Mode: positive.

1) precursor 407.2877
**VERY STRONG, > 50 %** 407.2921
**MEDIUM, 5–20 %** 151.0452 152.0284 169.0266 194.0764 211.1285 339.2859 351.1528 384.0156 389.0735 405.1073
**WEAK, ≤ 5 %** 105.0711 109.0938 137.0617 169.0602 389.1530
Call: Ion formula probably C21H40N2NaO4+. Eluted at 6.2 min.

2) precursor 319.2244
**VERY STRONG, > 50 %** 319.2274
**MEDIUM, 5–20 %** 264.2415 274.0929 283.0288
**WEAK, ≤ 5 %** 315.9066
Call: Ion formula probably C18H32NaO3+. Another ion of the same compound would help confirm this. Eluted at 6.2 min.

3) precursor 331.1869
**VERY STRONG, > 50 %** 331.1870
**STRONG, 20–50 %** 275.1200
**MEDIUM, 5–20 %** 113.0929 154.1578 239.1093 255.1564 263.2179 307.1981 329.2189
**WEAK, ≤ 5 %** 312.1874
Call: Ion formula probably C20H27O4+. This scan alone may not settle the call. Eluted at 6.3 min.

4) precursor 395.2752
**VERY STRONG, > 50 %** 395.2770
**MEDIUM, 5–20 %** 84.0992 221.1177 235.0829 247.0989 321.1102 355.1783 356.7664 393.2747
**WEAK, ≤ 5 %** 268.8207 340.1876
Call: Ion formula probably C21H40NaO5+. Another ion of the same compound would help confirm this. Eluted at 6.4 min.

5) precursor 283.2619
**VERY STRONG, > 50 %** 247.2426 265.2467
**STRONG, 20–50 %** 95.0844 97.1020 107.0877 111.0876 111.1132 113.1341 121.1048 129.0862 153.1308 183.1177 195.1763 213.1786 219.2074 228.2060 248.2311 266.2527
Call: Mass differences fit 2 H2O to 247.2426. Small ions: 113.1341 C8H17+, 97.1020 C7H13+. Eluted at 6.4 min.

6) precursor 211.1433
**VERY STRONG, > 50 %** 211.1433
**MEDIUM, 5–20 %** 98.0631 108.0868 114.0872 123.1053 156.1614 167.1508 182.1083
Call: Ion formula probably C11H19N2O2+. Eluted at 6.4 min.

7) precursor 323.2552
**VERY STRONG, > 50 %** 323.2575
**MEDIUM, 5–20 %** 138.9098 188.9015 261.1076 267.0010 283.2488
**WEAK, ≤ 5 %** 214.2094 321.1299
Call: Ion formula probably C20H35O3+. This scan alone may not settle the call. Eluted at 6.4 min.

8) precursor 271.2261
**VERY STRONG, > 50 %** 225.2208 [C15H29O+] 253.2145 [C16H29O2+]
**STRONG, 20–50 %** 211.1397 235.2026 [C16H27O+]
**MEDIUM, 5–20 %** 153.1255 [C10H17O+] 173.1602 193.9511 211.1758 217.1503 226.2138 230.1417 243.0376 247.8999 253.1743 254.1979 254.2218 255.2400 259.1782
Call: Ion formula probably C16H31O3+. (p = 0.79). Eluted at 6.5 min.

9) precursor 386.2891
**VERY STRONG, > 50 %** 130.0485 [C5H8NO3+] 148.0624 386.2870 [precursor]
**STRONG, 20–50 %** 239.2375 [C16H31O+]
**MEDIUM, 5–20 %** 75.0309 84.0303 86.0964 [C5H12N+] 102.0520 109.0924 149.0606 [C9H9O2+] 169.1339 221.2233 249.2340 257.1416 271.1315 324.2702 343.2185 345.2461
Call: Tentatively N-Palmitoyl glutamic acid, CCCCCCCCCCCCCCCC(=O)NC(CCC(=O)O)C(=O)O or a related isomer (C21H39NO5, [M+H]+). Likely class: Carboxylic acids and derivatives. (p = 0.65). Eluted at 6.5 min.
Possible structures for C21H39NO5 [M+H]+ (probability): 42% N-Palmitoyl glutamic acid, CCCCCCCCCCCCCCCC(=O)NC(CCC(=O)O)C(=O)O | 58% not listed

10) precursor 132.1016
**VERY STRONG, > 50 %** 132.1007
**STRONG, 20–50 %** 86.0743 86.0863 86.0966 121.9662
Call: Ion C6H14NO2+, likely [M+H]+ of C6H13NO2; structure open. Eluted at 6.5 min.

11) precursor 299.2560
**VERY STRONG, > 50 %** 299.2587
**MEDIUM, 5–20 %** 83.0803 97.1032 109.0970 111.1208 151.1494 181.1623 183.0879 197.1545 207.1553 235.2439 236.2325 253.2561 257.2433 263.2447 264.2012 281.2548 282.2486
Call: Ion formula probably C18H35O3+. Eluted at 6.6 min.

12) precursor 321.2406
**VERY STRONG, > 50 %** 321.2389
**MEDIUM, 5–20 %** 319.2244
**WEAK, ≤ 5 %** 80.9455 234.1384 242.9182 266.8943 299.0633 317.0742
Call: Composition C18H34NaO3+; not identified further. Another ion of the same compound would help confirm this. Eluted at 6.7 min.

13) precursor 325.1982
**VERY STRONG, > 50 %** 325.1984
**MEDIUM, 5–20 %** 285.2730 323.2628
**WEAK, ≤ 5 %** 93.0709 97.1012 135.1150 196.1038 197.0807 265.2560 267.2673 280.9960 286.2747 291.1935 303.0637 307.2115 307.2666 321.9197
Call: Composition C16H30NaO5+; not identified further. Another ion of the same compound would help confirm this. Eluted at 6.8 min.

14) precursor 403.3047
**VERY STRONG, > 50 %** 129.0551 [C6H9O3+] 147.0603 385.2962 [C22H41O5+] 403.2997
**STRONG, 20–50 %** 85.0281 [C4H5O2+] 91.0366 111.0394 131.0649 239.2339 [C16H31O+] 345.2253 [C18H33O6+] 346.2338 386.1902 386.2848 387.3209 401.2411
**MEDIUM, 5–20 %** 99.0409 130.0403 367.2889
Call: Ion formula probably C22H43O6+. (p = 0.59). Eluted at 6.8 min.

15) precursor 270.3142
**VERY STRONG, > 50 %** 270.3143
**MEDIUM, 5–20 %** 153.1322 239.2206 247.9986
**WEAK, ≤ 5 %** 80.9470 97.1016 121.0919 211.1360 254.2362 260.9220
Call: Ion formula probably C18H40N+. Eluted at 6.8 min.

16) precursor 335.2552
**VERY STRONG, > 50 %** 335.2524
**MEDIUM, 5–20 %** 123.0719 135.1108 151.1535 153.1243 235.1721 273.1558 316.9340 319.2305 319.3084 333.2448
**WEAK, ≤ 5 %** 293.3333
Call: Ion formula probably C19H36NaO3+. Another ion of the same compound would help confirm this. Eluted at 6.8 min.

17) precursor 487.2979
**VERY STRONG, > 50 %** 375.1711 [C21H28O4P+] 431.2330 [C25H36O4P+] 487.2985 [precursor]
**STRONG, 20–50 %** 263.0474 319.1104 [C17H20O4P+] 432.2363
**MEDIUM, 5–20 %** 183.0812 [C13H11O+] 264.0410 320.1072 374.8805 376.1794 393.1034 433.2419
**WEAK, ≤ 5 %** 287.9432 321.0944 365.0527 375.1180 432.1969
Call: Tentatively CC(C)(C)c1cc2c(c(C(C)(C)C)c1)OP(=O)(O)Oc1c(cc(C(C)(C)C)cc1C(C)(C)C)C2 (C29H43O4P, [M+H]+). Likely class: Organic phosphoric acids and derivatives. (p = 0.54). Eluted at 6.9 min.
Possible structures for C29H43O4P [M+H]+ (probability): 54% CC(C)(C)c1cc2c(c(C(C)(C)C)c1)OP(=O)(O)Oc1c(cc(C(C)(C)C)cc1C(C)(C)C)C2 | 3% COP1(=O)Oc2c(cc(C(C)(C)C)cc2C(C)(C)C)-c2cc(C(C)(C)C)cc(C(C)(C)C)c2O1 | 3% CC(C)(C)c1cc(C(C)(C)C)c2cc1Cc1cc(c(C(C)(C)C)cc1C(C)(C)C)OP(=O)(O)O2 | 40% not listed

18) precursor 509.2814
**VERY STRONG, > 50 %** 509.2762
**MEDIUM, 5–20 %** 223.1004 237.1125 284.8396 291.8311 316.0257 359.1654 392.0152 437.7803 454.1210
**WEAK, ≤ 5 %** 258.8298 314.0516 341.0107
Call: Ion formula probably C29H43NaO4P+. Another ion of the same compound would help confirm this. Eluted at 6.9 min.

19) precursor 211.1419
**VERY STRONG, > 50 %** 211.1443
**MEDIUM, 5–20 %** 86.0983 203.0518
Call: Composition C11H19N2O2+; not identified further. This scan alone may not settle the call. Eluted at 7.0 min.

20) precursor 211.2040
**VERY STRONG, > 50 %** 95.0845 [C7H11+]
**STRONG, 20–50 %** 109.1028 [C8H13+] 183.1476
**MEDIUM, 5–20 %** 81.0654 85.0654 [C5H9O+] 85.0986 97.0932 109.0809 111.1040 113.0954 [C7H13O+] 123.0924 137.1330 [C10H17+] 184.1334 193.1909 194.2012
Call: Ion formula probably C14H27O+. (p = 0.61). Eluted at 7.0 min.
Possible structures for C14H26O [M+H]+ (probability): 18% Sandalore, CC1=CCC(CCC(C)C(C)O)C1(C)C | 3% CC1=CCCC(C)(C)C1CCCC(C)O (in silico) | 79% not listed

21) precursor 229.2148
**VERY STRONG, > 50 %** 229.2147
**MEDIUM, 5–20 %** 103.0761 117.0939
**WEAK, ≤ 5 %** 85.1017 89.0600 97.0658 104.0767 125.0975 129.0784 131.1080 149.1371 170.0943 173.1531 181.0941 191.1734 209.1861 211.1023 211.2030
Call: Ion C14H29O2+, likely [M+H]+ of C14H28O2; structure open. Eluted at 7.0 min.

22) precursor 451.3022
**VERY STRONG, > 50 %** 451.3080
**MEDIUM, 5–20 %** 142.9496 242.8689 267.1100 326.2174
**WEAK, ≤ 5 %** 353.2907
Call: Ion formula probably C24H44NaO6+. Another ion of the same compound would help confirm this. Eluted at 7.0 min.

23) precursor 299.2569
**VERY STRONG, > 50 %** 253.2525 [C17H33O+] 281.2444 [C18H33O2+]
**STRONG, 20–50 %** 254.2517 256.2639 257.2548
**MEDIUM, 5–20 %** 81.0718 83.0535 137.0911 193.1565 221.2371 255.1331 275.2556 276.2416 282.1623 282.2313 282.2490 282.2736 284.0687
Call: Ion C18H35O3+, likely [M+H]+ of C18H34O3; structure open. (p = 0.87). Eluted at 7.1 min.

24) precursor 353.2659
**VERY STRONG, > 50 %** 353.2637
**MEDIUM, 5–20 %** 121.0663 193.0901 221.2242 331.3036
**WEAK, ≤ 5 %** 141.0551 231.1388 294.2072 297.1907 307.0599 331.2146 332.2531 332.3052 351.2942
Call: Composition C19H38NaO4+; not identified further. Another ion of the same compound would help confirm this. Eluted at 7.3 min.

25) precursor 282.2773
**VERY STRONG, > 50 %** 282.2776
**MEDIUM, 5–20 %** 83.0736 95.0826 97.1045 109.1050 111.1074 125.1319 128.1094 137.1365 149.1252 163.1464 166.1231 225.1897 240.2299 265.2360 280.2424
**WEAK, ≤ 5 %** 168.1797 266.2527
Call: Ion formula probably C18H36NO+. This scan alone may not settle the call. Eluted at 7.3 min.

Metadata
Organism: Staphylococcus epidermidis
Acquired on: maXis
Preparation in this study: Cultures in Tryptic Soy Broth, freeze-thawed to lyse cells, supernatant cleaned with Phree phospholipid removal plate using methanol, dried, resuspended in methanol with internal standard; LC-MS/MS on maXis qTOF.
Run details: extract: methanol; setting: healthy human skin isolate; material: bacterial culture supernatant extract; medium: Tryptic Soy Broth
Project: Staphylococcus healthy skin isolates
Accession: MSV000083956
